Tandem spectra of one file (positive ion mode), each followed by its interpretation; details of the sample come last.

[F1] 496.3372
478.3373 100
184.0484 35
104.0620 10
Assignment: Composition C24H51NO7P+; not identified further. This scan alone may not settle the call. Some main peaks are unassigned, so the spectrum may be mixed. Retention 7.6 min.

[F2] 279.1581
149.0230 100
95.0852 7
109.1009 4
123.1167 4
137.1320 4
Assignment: [M+H]+ of C16H22O4; a weak lead is Dibutyl phthalate, CCCCOC(=O)c1ccccc1C(=O)OCCCC or something close to it. Class: Benzene and substituted derivatives. Retention 7.0 min.
Peak formulas, by exact mass: 95.0852: C7H11+; 109.1009: C8H13+; 149.0230: C8H5O3+
Ranked candidates for C16H22O4 [M+H]+: Dibutyl phthalate, CCCCOC(=O)c1ccccc1C(=O)OCCCC: 51%; Diisobutyl phthalate, CC(C)COC(=O)c1ccccc1C(=O)OCC(C)C: 7%; MEHP, CCCCC(CC)COC(=O)c1ccccc1C(=O)O: 5%; something else: 37%

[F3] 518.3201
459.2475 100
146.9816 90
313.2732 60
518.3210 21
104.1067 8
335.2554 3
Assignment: A weak lead: LPC 16:0, C24H50NO7P, [M+Na]+. Retention 7.3 min.
Peak formulas, by exact mass: 104.1067: C5H14NO+; 146.9816: C2H5NaO4P+; 313.2732: C19H37O3+; 459.2475: C21H41NaO7P+ (C3H9N lost); 518.3210: C24H50NNaO7P+ (precursor)

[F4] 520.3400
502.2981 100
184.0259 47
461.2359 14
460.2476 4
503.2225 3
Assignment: Best ion formula, uncertain: C26H51NO7P+. This scan alone may not settle the call. Some main peaks are unassigned, so the spectrum may be mixed. Retention 7.3 min.

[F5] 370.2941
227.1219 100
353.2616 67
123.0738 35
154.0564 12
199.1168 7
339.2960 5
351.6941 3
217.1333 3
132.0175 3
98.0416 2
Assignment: Composition C21H40NO4+; not identified further. This scan alone may not settle the call. Some main peaks are unassigned, so the spectrum may be mixed. Retention 7.1 min.

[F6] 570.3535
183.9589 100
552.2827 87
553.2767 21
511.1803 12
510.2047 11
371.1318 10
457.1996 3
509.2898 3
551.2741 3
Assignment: Best ion formula, uncertain: C30H53NO7P+. This scan alone may not settle the call. Some main peaks are unassigned, so the spectrum may be mixed. Retention 7.1 min.

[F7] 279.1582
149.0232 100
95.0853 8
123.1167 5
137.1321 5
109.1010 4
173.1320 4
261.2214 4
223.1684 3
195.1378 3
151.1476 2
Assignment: C16H23O4+; most likely C16H22O4 as [M+H]+. No structure assigned. Class: Benzene and substituted derivatives. Retention 7.3 min.
Peak formulas, by exact mass: 95.0853: C7H11+; 109.1010: C8H13+; 123.1167: C9H15+; 137.1321: C10H17+; 149.0232: C8H5O3+
Ranked candidates for C16H22O4 [M+H]+: Dibutyl phthalate, CCCCOC(=O)c1ccccc1C(=O)OCCCC: 30%; Diisobutyl phthalate, CC(C)COC(=O)c1ccccc1C(=O)OCC(C)C: 10%; MEHP, CCCCC(CC)COC(=O)c1ccccc1C(=O)O: 4%; something else: 56%

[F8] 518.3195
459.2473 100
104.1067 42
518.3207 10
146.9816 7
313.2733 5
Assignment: Probably LPC 16:0, C24H50NO7P, as [M+Na]+. Retention 7.6 min.
Peak formulas, by exact mass: 104.1067: C5H14NO+; 146.9816: C2H5NaO4P+; 313.2733: C19H37O3+; 459.2473: C21H41NaO7P+ (C3H9N lost); 518.3207: C24H50NNaO7P+ (precursor)

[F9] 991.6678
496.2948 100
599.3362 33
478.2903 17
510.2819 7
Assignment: Composition C48H101N2O14P2+; not identified further. This scan alone may not settle the call. Retention 7.6 min.

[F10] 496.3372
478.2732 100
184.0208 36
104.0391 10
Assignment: Composition C24H51NO7P+; not identified further. This scan alone may not settle the call. Some main peaks are unassigned, so the spectrum may be mixed. Retention 7.4 min.

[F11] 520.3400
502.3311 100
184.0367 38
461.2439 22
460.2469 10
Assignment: Best ion formula, uncertain: C26H51NO7P+. This scan alone may not settle the call. Retention 7.1 min.
Peak formulas, by exact mass: 184.0367: C4H11NO5P+; 502.3311: C26H49NO6P+ (H2O lost)

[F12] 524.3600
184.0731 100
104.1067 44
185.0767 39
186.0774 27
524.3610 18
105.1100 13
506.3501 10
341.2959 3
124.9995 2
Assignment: Best ion formula, uncertain: C26H53NO7P+. Class: Glycerophospholipids. The selected precursor is its M+2 isotope peak. Retention 7.7 min.

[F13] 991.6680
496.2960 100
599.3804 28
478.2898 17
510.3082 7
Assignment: Composition C48H101N2O14P2+; not identified further. This scan alone may not settle the call. Retention 7.4 min.
Peak formulas, by exact mass: 599.3804: C29H61O8P2+

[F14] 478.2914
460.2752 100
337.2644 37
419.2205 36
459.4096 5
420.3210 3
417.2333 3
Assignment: Composition C23H45NO7P+; not identified further. This scan alone may not settle the call. Retention 7.1 min.

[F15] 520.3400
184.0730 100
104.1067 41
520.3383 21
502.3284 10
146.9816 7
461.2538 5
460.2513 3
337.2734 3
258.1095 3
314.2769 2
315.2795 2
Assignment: C26H51NO7P+; most likely C26H50NO7P as [M+H]+. No structure assigned. Class: Glycerophospholipids. Retention 7.1 min.
Peak formulas, by exact mass: 104.1067: C5H14NO+; 184.0730: C5H15NO4P+; 502.3284: C26H49NO6P+ (H2O lost); 520.3383: C26H51NO7P+ (precursor)

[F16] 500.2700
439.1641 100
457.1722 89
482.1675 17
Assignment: Composition C23H44NNaO7P+; not identified further. This scan alone may not settle the call. Some main peaks are unassigned, so the spectrum may be mixed. Retention 7.0 min.

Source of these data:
MS platform: LTQ Velos ETD
Run type: pooled QC
Method: LC-MS/MS lipidomics, positive mode
Study: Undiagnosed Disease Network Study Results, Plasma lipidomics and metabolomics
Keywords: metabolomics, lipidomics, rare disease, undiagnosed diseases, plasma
